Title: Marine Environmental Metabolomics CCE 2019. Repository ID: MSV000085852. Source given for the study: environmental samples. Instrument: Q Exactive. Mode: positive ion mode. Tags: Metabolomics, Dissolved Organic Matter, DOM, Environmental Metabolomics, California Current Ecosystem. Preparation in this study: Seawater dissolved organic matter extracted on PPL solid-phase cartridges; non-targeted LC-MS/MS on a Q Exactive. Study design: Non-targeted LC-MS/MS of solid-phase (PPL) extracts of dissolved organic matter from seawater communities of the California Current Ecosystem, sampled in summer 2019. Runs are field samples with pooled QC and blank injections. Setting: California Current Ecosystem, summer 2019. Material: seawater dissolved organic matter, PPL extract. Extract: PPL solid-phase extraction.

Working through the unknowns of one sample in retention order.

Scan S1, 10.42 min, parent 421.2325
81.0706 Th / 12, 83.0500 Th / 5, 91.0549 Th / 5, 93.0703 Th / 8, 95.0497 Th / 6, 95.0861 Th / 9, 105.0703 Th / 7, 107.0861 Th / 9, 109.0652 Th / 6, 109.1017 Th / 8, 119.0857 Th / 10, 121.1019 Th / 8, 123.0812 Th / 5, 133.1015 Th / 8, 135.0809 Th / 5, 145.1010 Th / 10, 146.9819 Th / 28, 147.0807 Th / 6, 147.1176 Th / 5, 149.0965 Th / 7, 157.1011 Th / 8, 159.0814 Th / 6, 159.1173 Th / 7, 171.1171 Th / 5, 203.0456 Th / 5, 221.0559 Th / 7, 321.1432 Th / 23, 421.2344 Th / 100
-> Likely Tri(butoxyethyl)phosphate, CCCCOCCOP(=O)(OCCOCCCC)OCCOCCCC (C18H39O7P, [M+Na]+). A better scan would help confirm this.
Fragment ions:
81.0706: C6H9+
83.0500: C5H7O+
91.0549: C7H7+
93.0703: C7H9+
95.0497: C6H7O+
95.0861: C7H11+
105.0703: C8H9+
107.0861: C8H11+
109.0652: C7H9O+
109.1017: C8H13+
119.0857: C9H11+
121.1019: C9H13+
123.0812: C8H11O+
135.0809: C9H11O+
146.9819: C2H5NaO4P+
147.0807: C10H11O+
147.1176: C11H15+
149.0965: C10H13O+
157.1011: C12H13+
159.0814: C11H11O+
159.1173: C12H15+
171.1171: C13H15+
203.0456: C6H13NaO4P+
221.0559: C6H15NaO5P+
421.2344: C18H39NaO7P+ (precursor)
Chance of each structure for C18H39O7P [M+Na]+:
Tri(butoxyethyl)phosphate, CCCCOCCOP(=O)(OCCOCCCC)OCCOCCCC, p=74%
tris[2-(2-methylpropoxy)ethyl] phosphate, CC(C)COCCOP(=O)(OCCOCC(C)C)OCCOCC(C)C, p=6%
something else, p=20%

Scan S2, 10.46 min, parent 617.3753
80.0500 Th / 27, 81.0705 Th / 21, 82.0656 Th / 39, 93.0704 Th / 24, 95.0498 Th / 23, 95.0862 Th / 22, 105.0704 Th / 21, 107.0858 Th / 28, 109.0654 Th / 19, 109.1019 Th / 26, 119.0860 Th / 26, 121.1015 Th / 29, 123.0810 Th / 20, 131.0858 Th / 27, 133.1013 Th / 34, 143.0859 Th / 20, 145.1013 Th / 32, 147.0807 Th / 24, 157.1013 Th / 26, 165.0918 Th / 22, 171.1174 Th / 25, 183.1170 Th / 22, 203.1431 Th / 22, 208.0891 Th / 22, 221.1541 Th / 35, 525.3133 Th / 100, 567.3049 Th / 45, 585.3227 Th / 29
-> By mass alone: 171.1174 C13H15+, 165.0918 C10H13O2+, 157.1013 C12H13+, 143.0859 C11H11+, 131.0858 C10H11+, 123.0810 C8H11O+, 121.1015 C9H13+, 119.0860 C9H11+, 109.1019 C8H13+, 109.0654 C7H9O+, 107.0858 C8H11+, 105.0704 C8H9+, 95.0862 C7H11+, 95.0498 C6H7O+, 93.0704 C7H9+, 82.0656 C5H8N+, 81.0705 C6H9+, 80.0500 C5H6N+.

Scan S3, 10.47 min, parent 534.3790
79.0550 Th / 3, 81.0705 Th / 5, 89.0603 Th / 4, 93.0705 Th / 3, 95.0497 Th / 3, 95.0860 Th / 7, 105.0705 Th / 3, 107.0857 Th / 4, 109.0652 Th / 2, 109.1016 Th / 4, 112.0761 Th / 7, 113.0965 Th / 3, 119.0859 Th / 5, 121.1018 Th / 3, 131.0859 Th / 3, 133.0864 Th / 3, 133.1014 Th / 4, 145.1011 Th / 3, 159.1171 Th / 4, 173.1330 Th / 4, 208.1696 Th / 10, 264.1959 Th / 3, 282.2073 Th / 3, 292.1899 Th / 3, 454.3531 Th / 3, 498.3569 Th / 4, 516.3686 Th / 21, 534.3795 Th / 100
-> Likely formula C31H51NO6 ([M+H]+, ion C31H52NO6+).
Fragment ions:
79.0550: C6H7+
81.0705: C6H9+
93.0705: C7H9+
95.0497: C6H7O+
95.0860: C7H11+
105.0705: C8H9+
107.0857: C8H11+
109.0652: C7H9O+
109.1016: C8H13+
112.0761: C6H10NO+
113.0965: C7H13O+
119.0859: C9H11+
121.1018: C9H13+
131.0859: C10H11+
159.1171: C12H15+
173.1330: C13H17+
208.1696: C13H22NO+
264.1959: C16H26NO2+
282.2073: C16H28NO3+
454.3531: C26H48NO5+
516.3686: C31H50NO5+
534.3795: C31H52NO6+ (precursor)

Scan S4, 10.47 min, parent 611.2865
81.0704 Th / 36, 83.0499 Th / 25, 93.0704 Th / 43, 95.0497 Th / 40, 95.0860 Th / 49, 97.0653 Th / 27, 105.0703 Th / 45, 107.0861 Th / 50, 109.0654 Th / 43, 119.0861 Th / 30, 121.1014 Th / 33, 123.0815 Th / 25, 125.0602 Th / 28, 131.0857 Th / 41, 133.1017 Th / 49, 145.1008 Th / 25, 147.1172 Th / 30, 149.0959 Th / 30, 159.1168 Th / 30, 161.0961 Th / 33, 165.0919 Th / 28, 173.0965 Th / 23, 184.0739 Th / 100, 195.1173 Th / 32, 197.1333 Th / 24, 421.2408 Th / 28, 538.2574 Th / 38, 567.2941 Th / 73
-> By mass alone: 165.0919 C10H13O2+, 161.0961 C11H13O+, 159.1168 C12H15+, 147.1172 C11H15+, 131.0857 C10H11+, 125.0602 C7H9O2+, 121.1014 C9H13+, 119.0861 C9H11+, 109.0654 C7H9O+, 107.0861 C8H11+, 105.0703 C8H9+, 97.0653 C6H9O+, 95.0860 C7H11+, 95.0497 C6H7O+, 93.0704 C7H9+, 83.0499 C5H7O+, 81.0704 C6H9+.

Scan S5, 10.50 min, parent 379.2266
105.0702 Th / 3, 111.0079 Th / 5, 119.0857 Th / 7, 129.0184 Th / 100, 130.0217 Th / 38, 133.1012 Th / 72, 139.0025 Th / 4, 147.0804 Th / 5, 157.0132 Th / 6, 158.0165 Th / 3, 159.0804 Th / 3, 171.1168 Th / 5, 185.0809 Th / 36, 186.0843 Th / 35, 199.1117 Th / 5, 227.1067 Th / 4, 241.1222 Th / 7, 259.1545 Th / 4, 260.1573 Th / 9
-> Best ion formula, uncertain: C25H31O3+. Some main peaks are unassigned, so the spectrum may be mixed.

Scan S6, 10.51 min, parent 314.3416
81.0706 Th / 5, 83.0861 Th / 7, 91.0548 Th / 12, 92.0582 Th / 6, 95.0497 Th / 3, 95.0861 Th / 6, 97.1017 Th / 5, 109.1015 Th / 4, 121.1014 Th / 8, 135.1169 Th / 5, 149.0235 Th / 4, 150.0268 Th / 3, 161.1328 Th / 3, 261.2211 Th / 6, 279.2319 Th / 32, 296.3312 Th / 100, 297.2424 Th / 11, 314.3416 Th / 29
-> Likely the lipid SPB 20:0;O (C20H43NO, [M+H]+).
Fragment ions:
81.0706: C6H9+
83.0861: C6H11+
95.0861: C7H11+
97.1017: C7H13+
296.3312: C20H42N+
314.3416: C20H44NO+ (precursor)

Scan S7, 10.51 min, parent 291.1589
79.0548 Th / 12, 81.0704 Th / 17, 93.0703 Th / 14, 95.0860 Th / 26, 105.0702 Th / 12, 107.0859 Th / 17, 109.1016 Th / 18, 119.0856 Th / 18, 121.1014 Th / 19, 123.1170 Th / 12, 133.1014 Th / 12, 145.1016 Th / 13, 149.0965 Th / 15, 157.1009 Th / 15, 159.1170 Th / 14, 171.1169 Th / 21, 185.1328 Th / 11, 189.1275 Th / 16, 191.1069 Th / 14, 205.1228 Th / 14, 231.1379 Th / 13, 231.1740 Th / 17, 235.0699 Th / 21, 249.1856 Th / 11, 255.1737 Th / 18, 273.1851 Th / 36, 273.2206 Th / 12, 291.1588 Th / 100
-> Best ion formula, uncertain: C17H23O4+.
Fragment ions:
79.0548: C6H7+
81.0704: C6H9+
93.0703: C7H9+
95.0860: C7H11+
105.0702: C8H9+
107.0859: C8H11+
109.1016: C8H13+
119.0856: C9H11+
121.1014: C9H13+
123.1170: C9H15+
149.0965: C10H13O+
157.1009: C12H13+
159.1170: C12H15+
171.1169: C13H15+
185.1328: C14H17+
189.1275: C13H17O+
191.1069: C12H15O2+
205.1228: C13H17O2+
231.1379: C15H19O2+
291.1588: C17H23O4+ (precursor)

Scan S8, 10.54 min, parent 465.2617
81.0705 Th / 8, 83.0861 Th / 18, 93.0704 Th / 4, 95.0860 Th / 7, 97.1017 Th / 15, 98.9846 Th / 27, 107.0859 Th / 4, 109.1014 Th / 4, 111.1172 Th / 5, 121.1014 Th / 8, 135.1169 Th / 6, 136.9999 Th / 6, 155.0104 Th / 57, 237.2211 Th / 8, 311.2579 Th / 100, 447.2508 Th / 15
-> Best ion formula, uncertain: C22H42O8P+.
Fragment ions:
81.0705: C6H9+
83.0861: C6H11+
95.0860: C7H11+
97.1017: C7H13+
98.9846: H4O4P+
107.0859: C8H11+
111.1172: C8H15+
121.1014: C9H13+
135.1169: C10H15+
136.9999: C3H6O4P+
155.0104: C3H8O5P+
237.2211: C16H29O+
447.2508: C22H40O7P+

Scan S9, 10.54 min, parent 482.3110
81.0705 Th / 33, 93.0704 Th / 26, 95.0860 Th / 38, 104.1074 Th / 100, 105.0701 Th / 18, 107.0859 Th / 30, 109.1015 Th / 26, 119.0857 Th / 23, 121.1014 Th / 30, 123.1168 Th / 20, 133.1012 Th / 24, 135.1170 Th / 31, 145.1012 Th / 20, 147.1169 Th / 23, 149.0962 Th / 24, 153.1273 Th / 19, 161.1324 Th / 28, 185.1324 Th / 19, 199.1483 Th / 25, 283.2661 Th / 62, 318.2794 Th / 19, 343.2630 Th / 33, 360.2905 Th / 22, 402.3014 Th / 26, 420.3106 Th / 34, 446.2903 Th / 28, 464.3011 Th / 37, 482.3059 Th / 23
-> Best ion formula, uncertain: C26H44NO7+.
Fragment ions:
81.0705: C6H9+
93.0704: C7H9+
95.0860: C7H11+
104.1074: C5H14NO+
105.0701: C8H9+
107.0859: C8H11+
109.1015: C8H13+
119.0857: C9H11+
121.1014: C9H13+
123.1168: C9H15+
135.1170: C10H15+
147.1169: C11H15+
149.0962: C10H13O+
153.1273: C10H17O+
161.1324: C12H17+
185.1324: C14H17+
199.1483: C15H19+
318.2794: C21H36NO+
343.2630: C23H35O2+
360.2905: C23H38NO2+
402.3014: C25H40NO3+
446.2903: C26H40NO5+
464.3011: C26H42NO6+

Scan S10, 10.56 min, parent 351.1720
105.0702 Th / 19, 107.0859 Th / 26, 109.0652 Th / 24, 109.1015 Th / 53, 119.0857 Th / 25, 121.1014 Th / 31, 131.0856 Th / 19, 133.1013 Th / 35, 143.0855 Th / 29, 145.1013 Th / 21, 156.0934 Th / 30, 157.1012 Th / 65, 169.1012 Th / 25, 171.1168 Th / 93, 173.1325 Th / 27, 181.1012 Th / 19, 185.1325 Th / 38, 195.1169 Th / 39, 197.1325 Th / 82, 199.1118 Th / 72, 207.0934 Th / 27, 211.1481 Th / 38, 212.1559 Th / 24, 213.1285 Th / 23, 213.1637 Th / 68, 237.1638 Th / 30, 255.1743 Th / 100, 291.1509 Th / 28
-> Losses from the precursor: C2H4O2 to 291.1509. By mass alone: 173.1325 C13H17+, 171.1168 C13H15+, 169.1012 C13H13+, 157.1012 C12H13+, 143.0855 C11H11+, 131.0856 C10H11+, 121.1014 C9H13+, 119.0857 C9H11+, 109.1015 C8H13+, 109.0652 C7H9O+, 107.0859 C8H11+, 105.0702 C8H9+. Candidate ion formulas, none certain: C19H28O4P+ (score 0.35, explains 94%).

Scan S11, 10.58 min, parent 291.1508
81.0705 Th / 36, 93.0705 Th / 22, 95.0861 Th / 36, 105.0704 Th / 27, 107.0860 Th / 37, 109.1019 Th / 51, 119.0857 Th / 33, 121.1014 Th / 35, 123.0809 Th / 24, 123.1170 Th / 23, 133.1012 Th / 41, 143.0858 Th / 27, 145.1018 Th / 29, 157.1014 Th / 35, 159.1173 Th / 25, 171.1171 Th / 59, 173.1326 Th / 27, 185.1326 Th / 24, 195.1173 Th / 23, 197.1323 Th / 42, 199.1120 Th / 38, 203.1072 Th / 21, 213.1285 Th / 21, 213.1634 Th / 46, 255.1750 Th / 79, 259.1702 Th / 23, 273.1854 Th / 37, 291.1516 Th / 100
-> Losses from the precursor: HCl to 255.1750. By mass alone: 173.1326 C13H17+, 171.1171 C13H15+, 159.1173 C12H15+, 157.1014 C12H13+, 143.0858 C11H11+, 123.1170 C9H15+, 123.0809 C8H11O+, 121.1014 C9H13+, 119.0857 C9H11+, 109.1019 C8H13+, 107.0860 C8H11+, 105.0704 C8H9+, 95.0861 C7H11+, 93.0705 C7H9+, 81.0705 C6H9+. Candidate ion formulas, none certain: C18H24ClO+ (score 0.40, explains 84%).

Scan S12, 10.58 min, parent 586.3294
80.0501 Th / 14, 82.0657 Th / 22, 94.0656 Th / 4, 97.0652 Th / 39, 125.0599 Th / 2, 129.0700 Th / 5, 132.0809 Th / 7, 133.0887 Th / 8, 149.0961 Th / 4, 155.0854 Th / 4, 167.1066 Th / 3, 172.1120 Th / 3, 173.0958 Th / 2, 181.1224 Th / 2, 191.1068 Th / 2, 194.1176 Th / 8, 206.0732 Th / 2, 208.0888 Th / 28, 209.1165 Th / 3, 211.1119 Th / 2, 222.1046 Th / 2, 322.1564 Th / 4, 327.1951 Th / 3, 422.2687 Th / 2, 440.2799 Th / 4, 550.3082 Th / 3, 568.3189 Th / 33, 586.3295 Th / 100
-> By mass alone: 149.0961 C10H13O+, 132.0809 C9H10N+, 129.0700 C10H9+, 97.0652 C6H9O+, 94.0656 C6H8N+, 82.0657 C5H8N+, 80.0501 C5H6N+.

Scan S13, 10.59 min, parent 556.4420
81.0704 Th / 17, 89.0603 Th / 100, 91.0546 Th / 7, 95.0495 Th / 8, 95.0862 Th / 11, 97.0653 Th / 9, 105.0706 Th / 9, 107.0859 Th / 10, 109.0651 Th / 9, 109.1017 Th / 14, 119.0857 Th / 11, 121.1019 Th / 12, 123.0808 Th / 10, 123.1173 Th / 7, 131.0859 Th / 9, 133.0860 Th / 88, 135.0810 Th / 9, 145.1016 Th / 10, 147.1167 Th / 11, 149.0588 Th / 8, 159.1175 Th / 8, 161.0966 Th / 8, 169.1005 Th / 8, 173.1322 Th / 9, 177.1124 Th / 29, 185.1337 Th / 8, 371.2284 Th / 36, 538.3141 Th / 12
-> Likely formula C28H58O9 ([M+NH4]+, ion C28H62NO9+).
Fragment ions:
81.0704: C6H9+
89.0603: C4H9O2+
91.0546: C7H7+
95.0495: C6H7O+
95.0862: C7H11+
97.0653: C6H9O+
105.0706: C8H9+
107.0859: C8H11+
109.0651: C7H9O+
109.1017: C8H13+
119.0857: C9H11+
121.1019: C9H13+
123.0808: C8H11O+
123.1173: C9H15+
131.0859: C10H11+
135.0810: C9H11O+
147.1167: C11H15+
159.1175: C12H15+
161.0966: C11H13O+
173.1322: C13H17+
177.1124: C8H17O4+
185.1337: C14H17+
371.2284: C16H35O9+
Chance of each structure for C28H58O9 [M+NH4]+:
Octaethylene glycol monododecyl ether, CCCCCCCCCCCCOCCOCCOCCOCCOCCOCCOCCOCCO, p=50%
something else, p=50%

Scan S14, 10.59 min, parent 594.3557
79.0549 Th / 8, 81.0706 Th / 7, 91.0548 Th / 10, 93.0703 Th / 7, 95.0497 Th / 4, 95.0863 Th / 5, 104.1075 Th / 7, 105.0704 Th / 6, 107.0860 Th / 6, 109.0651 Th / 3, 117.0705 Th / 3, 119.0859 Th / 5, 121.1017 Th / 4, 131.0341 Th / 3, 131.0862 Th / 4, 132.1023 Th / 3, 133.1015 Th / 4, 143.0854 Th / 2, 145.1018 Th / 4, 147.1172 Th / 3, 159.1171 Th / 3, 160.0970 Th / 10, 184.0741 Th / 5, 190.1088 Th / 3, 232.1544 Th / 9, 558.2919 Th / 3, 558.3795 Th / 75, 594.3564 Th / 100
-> By mass alone: 160.0970 C7H14NO3+, 131.0862 C10H11+, 119.0859 C9H11+, 107.0860 C8H11+, 105.0704 C8H9+, 104.1075 C5H14NO+, 95.0863 C7H11+, 95.0497 C6H7O+, 93.0703 C7H9+, 91.0548 C7H7+, 81.0706 C6H9+, 79.0549 C6H7+.

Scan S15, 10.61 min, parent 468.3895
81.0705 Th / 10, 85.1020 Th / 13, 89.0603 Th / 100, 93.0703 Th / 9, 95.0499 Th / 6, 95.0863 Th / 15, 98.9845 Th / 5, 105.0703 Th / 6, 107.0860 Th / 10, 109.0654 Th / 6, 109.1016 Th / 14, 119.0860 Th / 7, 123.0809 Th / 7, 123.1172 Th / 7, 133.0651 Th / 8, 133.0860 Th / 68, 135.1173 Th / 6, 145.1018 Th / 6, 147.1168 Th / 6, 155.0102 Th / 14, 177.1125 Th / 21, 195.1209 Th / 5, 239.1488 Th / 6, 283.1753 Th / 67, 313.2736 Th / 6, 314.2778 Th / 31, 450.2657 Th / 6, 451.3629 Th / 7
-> Likely formula C24H50O7 ([M+NH4]+, ion C24H54NO7+). Class: Organooxygen compounds.
Fragment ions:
81.0705: C6H9+
85.1020: C6H13+
93.0703: C7H9+
95.0499: C6H7O+
95.0863: C7H11+
105.0703: C8H9+
107.0860: C8H11+
109.0654: C7H9O+
109.1016: C8H13+
119.0860: C9H11+
123.0809: C8H11O+
123.1172: C9H15+
133.0651: C9H9O+
135.1173: C10H15+
147.1168: C11H15+
239.1488: C10H23O6+
283.1753: C12H27O7+
451.3629: C24H51O7+
Chance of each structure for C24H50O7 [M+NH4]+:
Hexaethylene glycol monododecyl ether, CCCCCCCCCCCCOCCOCCOCCOCCOCCOCCO, p=38%
CCCCCCCCCCC(C)OCCOCCOCCOCCOCCOCCO (in silico), p=5%
something else, p=57%
